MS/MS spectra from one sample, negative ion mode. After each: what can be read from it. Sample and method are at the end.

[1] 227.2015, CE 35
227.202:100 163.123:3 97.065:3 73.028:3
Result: Best ion formula, uncertain: C14H27O2-. The spectrum may be mixed. RT 27.4 min.
Peak assignments: 73.028 C3H5O2-; 97.065 C6H9O-; 227.202 C14H27O2- (precursor)
Possible structures for C14H28O2 [M-H]- (probability): Hexyl octanoate, CCCCCCCC(=O)OCCCCCC (0.10); not listed (0.90)

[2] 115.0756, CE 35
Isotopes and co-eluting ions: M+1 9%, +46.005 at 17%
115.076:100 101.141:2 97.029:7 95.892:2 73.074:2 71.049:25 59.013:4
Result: Neutral losses: C4H8 to 59.013. Candidate ion formulas, none certain: C6H11O2- (score 0.60, explains 52%). If right, neutral C6H12O2, [M-H]-. If C6H11O2-: fragment formulas: 71.049 C4H7O-, 59.013 C2H3O2-. RT 27.4 min.

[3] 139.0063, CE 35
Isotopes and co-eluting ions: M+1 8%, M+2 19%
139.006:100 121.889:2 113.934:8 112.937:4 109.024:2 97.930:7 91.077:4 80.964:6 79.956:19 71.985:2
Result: Reads as inorganic or metal-containing ion. RT 27.5 min.

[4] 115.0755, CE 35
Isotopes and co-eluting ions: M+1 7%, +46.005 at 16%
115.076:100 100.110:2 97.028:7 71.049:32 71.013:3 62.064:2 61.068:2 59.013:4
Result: Neutral losses: C4H8 to 59.013. Candidate ion formulas, none certain: C6H11O2- (score 0.62, explains 58%). If right, neutral C6H12O2, [M-H]-. If C6H11O2-: fragment formulas: 71.049 C4H7O-, 71.013 C3H3O2-, 59.013 C2H3O2-. RT 27.8 min.

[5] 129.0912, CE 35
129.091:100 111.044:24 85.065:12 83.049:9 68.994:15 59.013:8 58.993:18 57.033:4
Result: Ion C7H13O2-, likely [M-H]- of C7H14O2; structure open. The spectrum may be mixed. RT 27.8 min.

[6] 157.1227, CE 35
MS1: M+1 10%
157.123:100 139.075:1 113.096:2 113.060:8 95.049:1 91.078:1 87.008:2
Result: Candidate ion formulas, none certain: C9H17O2- (score 0.70, explains 73%). If right, neutral C9H18O2, [M-H]-. If C9H17O2-: main product ions: 113.096 C7H13O-, 113.060 C6H9O2-, 95.049 C6H7O-, 91.078 C4H11O2-. RT 27.8 min.

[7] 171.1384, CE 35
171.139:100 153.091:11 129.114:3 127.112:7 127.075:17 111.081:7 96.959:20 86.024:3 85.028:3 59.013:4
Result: Best ion formula, uncertain: C10H19O2-. The spectrum may be mixed. RT 27.8 min.
Peak assignments: 59.013 C2H3O2-; 85.028 C4H5O2- (loss of C6H14); 111.081 C7H11O- (loss of C3H8O); 127.075 C7H11O2- (loss of C3H8); 127.112 C8H15O- (loss of C2H4O); 171.139 C10H19O2- (precursor)

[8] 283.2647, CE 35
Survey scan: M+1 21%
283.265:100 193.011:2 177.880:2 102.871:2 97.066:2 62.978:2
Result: Best ion formula, uncertain: C18H35O2-. RT 27.9 min.

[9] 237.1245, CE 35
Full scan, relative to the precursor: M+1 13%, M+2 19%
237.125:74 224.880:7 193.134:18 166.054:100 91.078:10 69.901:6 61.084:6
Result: Neutral losses: CO2 to 193.134. Candidate ion formulas, none certain: C12H17N2O3- (score 0.82, explains 70%). If right, neutral C12H18N2O3, [M-H]-. If C12H17N2O3-: fragments: 193.134 C11H17N2O-, 91.078 C4H11O2-. RT 27.9 min.

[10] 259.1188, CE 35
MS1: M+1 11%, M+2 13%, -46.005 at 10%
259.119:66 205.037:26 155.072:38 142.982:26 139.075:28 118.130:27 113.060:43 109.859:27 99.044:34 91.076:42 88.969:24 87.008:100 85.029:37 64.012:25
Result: Neutral losses: C6H10O4 to 113.060. Candidate ion formulas, none certain: C12H19O6- (score 0.79, explains 53%). If C12H19O6-: main product ions: 155.072 C8H11O3-, 113.060 C6H9O2-, 99.044 C5H7O2-, 91.076 C4H11O2-, 87.008 C3H3O3-, 85.029 C4H5O2-. RT 27.9 min.

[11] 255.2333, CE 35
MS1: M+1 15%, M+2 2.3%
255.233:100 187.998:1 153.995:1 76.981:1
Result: Best ion formula, uncertain: C16H31O2-. RT 28.0 min.

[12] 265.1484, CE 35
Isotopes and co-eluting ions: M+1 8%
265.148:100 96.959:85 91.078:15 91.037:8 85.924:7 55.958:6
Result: Best ion formula, uncertain: C12H25O4S-. RT 28.0 min.
Peak assignments: 91.078 C4H11O2-; 96.959 HO4S-; 265.148 C12H25O4S- (precursor)
Possible structures for C12H26O4S [M-H]- (probability): Dodecyl sulfate, CCCCCCCCCCCCOS(=O)(=O)O (0.30); not listed (0.70)

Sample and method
Species: Mus musculus
Instrument: Thermo Q Exactive Orbitrap
Treatment: IL-2 and IL-15 stimulation
Material: primary NK cells from spleen
Study: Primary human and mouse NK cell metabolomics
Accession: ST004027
